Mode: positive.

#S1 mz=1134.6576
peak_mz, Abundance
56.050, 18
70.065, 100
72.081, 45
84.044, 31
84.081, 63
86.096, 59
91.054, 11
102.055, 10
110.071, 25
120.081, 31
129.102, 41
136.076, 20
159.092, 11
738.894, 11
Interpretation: By mass alone: 159.092 C10H11N2+, 136.076 C8H10NO+, 120.081 C8H10N+, 110.071 C5H8N3+, 102.055 C4H8NO2+, 91.054 C7H7+, 86.096 C5H12N+, 84.081 C5H10N+, 84.044 C4H6NO+, 72.081 C4H10N+, 70.065 C4H8N+, 56.050 C3H6N+. Commonly read as 136.076 (tyrosine immonium), 120.081 (phenylalanine immonium), 110.071 (histidine immonium), though other structures fit. No confident formula. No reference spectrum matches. RT = 308 s

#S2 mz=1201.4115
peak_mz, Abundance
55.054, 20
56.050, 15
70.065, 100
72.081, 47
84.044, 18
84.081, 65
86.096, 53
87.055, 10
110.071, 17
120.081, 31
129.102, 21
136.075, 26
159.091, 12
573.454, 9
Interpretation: By mass alone: 159.091 C10H11N2+, 129.102 C6H13N2O+, 120.081 C8H10N+, 110.071 C5H8N3+, 87.055 C3H7N2O+, 86.096 C5H12N+, 84.081 C5H10N+, 84.044 C4H6NO+, 72.081 C4H10N+, 70.065 C4H8N+, 56.050 C3H6N+, 55.054 C4H7+. Commonly read as 120.081 (phenylalanine immonium), 110.071 (histidine immonium), 86.096 (leucine or isoleucine immonium), though other structures fit. No confident formula. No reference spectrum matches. RT = 308 s

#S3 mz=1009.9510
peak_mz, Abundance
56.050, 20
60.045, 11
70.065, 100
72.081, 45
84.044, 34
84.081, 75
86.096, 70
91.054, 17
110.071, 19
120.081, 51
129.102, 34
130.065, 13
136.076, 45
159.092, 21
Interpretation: By mass alone: 159.092 C10H11N2+, 136.076 C8H10NO+, 130.065 C9H8N+, 129.102 C6H13N2O+, 120.081 C8H10N+, 110.071 C5H8N3+, 91.054 C7H7+, 86.096 C5H12N+, 84.081 C5H10N+, 84.044 C4H6NO+, 72.081 C4H10N+, 70.065 C4H8N+, 60.045 C2H6NO+, 56.050 C3H6N+. Commonly read as 159.092 (tryptophan immonium), 136.076 (tyrosine immonium), 120.081 (phenylalanine immonium), though other structures fit. No confident formula. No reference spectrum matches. RT = 306 s

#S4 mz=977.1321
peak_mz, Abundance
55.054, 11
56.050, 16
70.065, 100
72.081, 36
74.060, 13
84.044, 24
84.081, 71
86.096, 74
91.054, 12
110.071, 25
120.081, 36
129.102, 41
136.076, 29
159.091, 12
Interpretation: By mass alone: 159.091 C10H11N2+, 136.076 C8H10NO+, 129.102 C6H13N2O+, 120.081 C8H10N+, 110.071 C5H8N3+, 91.054 C7H7+, 86.096 C5H12N+, 84.081 C5H10N+, 84.044 C4H6NO+, 74.060 C3H8NO+, 72.081 C4H10N+, 70.065 C4H8N+, 56.050 C3H6N+, 55.054 C4H7+. Commonly read as 136.076 (tyrosine immonium), 120.081 (phenylalanine immonium), 110.071 (histidine immonium), though other structures fit. No confident formula. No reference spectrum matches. RT = 308 s

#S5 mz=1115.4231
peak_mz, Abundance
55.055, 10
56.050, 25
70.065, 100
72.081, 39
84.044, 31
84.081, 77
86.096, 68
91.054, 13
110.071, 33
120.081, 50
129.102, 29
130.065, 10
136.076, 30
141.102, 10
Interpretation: By mass alone: 136.076 C8H10NO+, 130.065 C9H8N+, 120.081 C8H10N+, 110.071 C5H8N3+, 91.054 C7H7+, 86.096 C5H12N+, 84.081 C5H10N+, 84.044 C4H6NO+, 72.081 C4H10N+, 70.065 C4H8N+, 56.050 C3H6N+, 55.055 C4H7+. Commonly read as 136.076 (tyrosine immonium), 120.081 (phenylalanine immonium), 110.071 (histidine immonium), though other structures fit. No confident formula. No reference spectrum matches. RT = 306 s

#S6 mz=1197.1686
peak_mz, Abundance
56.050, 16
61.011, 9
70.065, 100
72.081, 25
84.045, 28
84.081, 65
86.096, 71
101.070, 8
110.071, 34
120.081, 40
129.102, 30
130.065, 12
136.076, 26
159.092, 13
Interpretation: By mass alone: 159.092 C10H11N2+, 136.076 C8H10NO+, 130.065 C9H8N+, 120.081 C8H10N+, 110.071 C5H8N3+, 101.070 C4H9N2O+, 86.096 C5H12N+, 84.081 C5H10N+, 84.045 C4H6NO+, 72.081 C4H10N+, 70.065 C4H8N+, 56.050 C3H6N+. Commonly read as 136.076 (tyrosine immonium), 120.081 (phenylalanine immonium), 110.071 (histidine immonium), though other structures fit. No confident formula. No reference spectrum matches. RT = 308 s

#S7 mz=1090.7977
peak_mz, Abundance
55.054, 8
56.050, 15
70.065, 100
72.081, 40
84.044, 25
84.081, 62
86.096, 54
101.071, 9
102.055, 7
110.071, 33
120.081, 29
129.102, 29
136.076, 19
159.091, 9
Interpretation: Tentative composition C60H108N5O12+. Another ion of the same compound would help confirm this. RT = 308 s.
Peaks: 159.091: C10H11N2+; 136.076: C8H10NO+; 129.102: C6H13N2O+; 120.081: C8H10N+; 110.071: C5H8N3+; 102.055: C4H8NO2+; 101.071: C4H9N2O+; 86.096: C5H12N+; 84.081: C5H10N+; 84.044: C4H6NO+; 72.081: C4H10N+; 70.065: C4H8N+; 56.050: C3H6N+; 55.054: C4H7+

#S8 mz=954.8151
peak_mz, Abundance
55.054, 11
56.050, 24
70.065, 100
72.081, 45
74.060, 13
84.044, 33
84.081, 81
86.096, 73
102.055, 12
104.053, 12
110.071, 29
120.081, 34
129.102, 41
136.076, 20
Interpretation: By mass alone: 136.076 C8H10NO+, 120.081 C8H10N+, 110.071 C5H8N3+, 102.055 C4H8NO2+, 86.096 C5H12N+, 84.081 C5H10N+, 84.044 C4H6NO+, 74.060 C3H8NO+, 72.081 C4H10N+, 70.065 C4H8N+, 56.050 C3H6N+, 55.054 C4H7+. Commonly read as 136.076 (tyrosine immonium), 120.081 (phenylalanine immonium), 110.071 (histidine immonium), though other structures fit. No confident formula. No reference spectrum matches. RT = 310 s

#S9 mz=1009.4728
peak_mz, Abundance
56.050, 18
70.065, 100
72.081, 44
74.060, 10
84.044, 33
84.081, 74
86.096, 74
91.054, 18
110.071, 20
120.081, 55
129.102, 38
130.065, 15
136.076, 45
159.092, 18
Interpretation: By mass alone: 159.092 C10H11N2+, 136.076 C8H10NO+, 130.065 C9H8N+, 129.102 C6H13N2O+, 120.081 C8H10N+, 91.054 C7H7+, 86.096 C5H12N+, 84.081 C5H10N+, 84.044 C4H6NO+, 74.060 C3H8NO+, 72.081 C4H10N+, 70.065 C4H8N+, 56.050 C3H6N+. Commonly read as 159.092 (tryptophan immonium), 136.076 (tyrosine immonium), 120.081 (phenylalanine immonium), though other structures fit. No confident formula. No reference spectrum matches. RT = 307 s

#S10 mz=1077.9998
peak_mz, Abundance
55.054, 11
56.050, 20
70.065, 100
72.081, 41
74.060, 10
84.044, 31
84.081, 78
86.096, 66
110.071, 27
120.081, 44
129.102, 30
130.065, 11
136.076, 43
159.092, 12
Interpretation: By mass alone: 159.092 C10H11N2+, 136.076 C8H10NO+, 130.065 C9H8N+, 129.102 C6H13N2O+, 120.081 C8H10N+, 110.071 C5H8N3+, 86.096 C5H12N+, 84.081 C5H10N+, 84.044 C4H6NO+, 74.060 C3H8NO+, 72.081 C4H10N+, 70.065 C4H8N+, 56.050 C3H6N+, 55.054 C4H7+. Commonly read as 136.076 (tyrosine immonium), 120.081 (phenylalanine immonium), 110.071 (histidine immonium), though other structures fit. No confident formula. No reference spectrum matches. RT = 310 s

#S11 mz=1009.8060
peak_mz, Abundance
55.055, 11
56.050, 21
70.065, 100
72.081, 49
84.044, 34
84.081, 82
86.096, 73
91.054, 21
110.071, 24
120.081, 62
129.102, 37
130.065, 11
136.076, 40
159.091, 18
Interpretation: By mass alone: 159.091 C10H11N2+, 136.076 C8H10NO+, 130.065 C9H8N+, 129.102 C6H13N2O+, 120.081 C8H10N+, 110.071 C5H8N3+, 91.054 C7H7+, 86.096 C5H12N+, 84.081 C5H10N+, 84.044 C4H6NO+, 72.081 C4H10N+, 70.065 C4H8N+, 56.050 C3H6N+, 55.055 C4H7+. Commonly read as 159.091 (tryptophan immonium), 136.076 (tyrosine immonium), 120.081 (phenylalanine immonium), though other structures fit. No confident formula. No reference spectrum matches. RT = 307 s

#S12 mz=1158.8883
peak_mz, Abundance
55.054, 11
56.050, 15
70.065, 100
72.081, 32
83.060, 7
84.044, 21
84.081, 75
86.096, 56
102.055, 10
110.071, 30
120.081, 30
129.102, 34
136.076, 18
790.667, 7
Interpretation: By mass alone: 136.076 C8H10NO+, 120.081 C8H10N+, 102.055 C4H8NO2+, 86.096 C5H12N+, 84.081 C5H10N+, 84.044 C4H6NO+, 83.060 C4H7N2+, 72.081 C4H10N+, 70.065 C4H8N+, 56.050 C3H6N+, 55.054 C4H7+. Commonly read as 136.076 (tyrosine immonium), 120.081 (phenylalanine immonium), 86.096 (leucine or isoleucine immonium), though other structures fit. No confident formula. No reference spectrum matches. RT = 309 s

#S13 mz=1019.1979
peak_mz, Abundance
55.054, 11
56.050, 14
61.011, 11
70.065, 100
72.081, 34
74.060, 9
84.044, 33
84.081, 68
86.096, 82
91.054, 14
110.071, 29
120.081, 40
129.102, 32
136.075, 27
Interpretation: By mass alone: 120.081 C8H10N+, 91.054 C7H7+, 86.096 C5H12N+, 84.081 C5H10N+, 84.044 C4H6NO+, 74.060 C3H8NO+, 72.081 C4H10N+, 70.065 C4H8N+, 56.050 C3H6N+, 55.054 C4H7+. Commonly read as 120.081 (phenylalanine immonium), 86.096 (leucine or isoleucine immonium), 84.081 (lysine or pipecolate immonium), though other structures fit. No confident formula. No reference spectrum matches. RT = 309 s

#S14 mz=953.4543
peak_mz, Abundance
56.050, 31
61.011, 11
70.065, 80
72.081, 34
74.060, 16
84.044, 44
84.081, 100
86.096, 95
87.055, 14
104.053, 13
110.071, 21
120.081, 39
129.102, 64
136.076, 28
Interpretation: By mass alone: 136.076 C8H10NO+, 129.102 C6H13N2O+, 120.081 C8H10N+, 87.055 C3H7N2O+, 86.096 C5H12N+, 84.081 C5H10N+, 84.044 C4H6NO+, 74.060 C3H8NO+, 72.081 C4H10N+, 70.065 C4H8N+, 56.050 C3H6N+. Commonly read as 136.076 (tyrosine immonium), 120.081 (phenylalanine immonium), 86.096 (leucine or isoleucine immonium), though other structures fit. No confident formula. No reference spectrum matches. RT = 307 s

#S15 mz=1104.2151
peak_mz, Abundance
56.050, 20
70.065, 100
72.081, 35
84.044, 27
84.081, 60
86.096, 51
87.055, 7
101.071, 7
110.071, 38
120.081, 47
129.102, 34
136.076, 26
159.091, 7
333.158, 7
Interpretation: By mass alone: 159.091 C10H11N2+, 136.076 C8H10NO+, 129.102 C6H13N2O+, 120.081 C8H10N+, 101.071 C4H9N2O+, 87.055 C3H7N2O+, 86.096 C5H12N+, 84.081 C5H10N+, 84.044 C4H6NO+, 72.081 C4H10N+, 70.065 C4H8N+, 56.050 C3H6N+. Commonly read as 136.076 (tyrosine immonium), 120.081 (phenylalanine immonium), 86.096 (leucine or isoleucine immonium), though other structures fit. No confident formula. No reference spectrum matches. RT = 308 s

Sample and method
Source: Mus musculus
Mass spectrometer: Q Exactive
Study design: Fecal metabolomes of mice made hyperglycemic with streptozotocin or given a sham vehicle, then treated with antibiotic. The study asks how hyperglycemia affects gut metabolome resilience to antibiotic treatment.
Material: feces
Strain: C57BL/6J
Method: Q Exactive
Study: Hyperglycemic Gut Antibiotic Resilience
Accession: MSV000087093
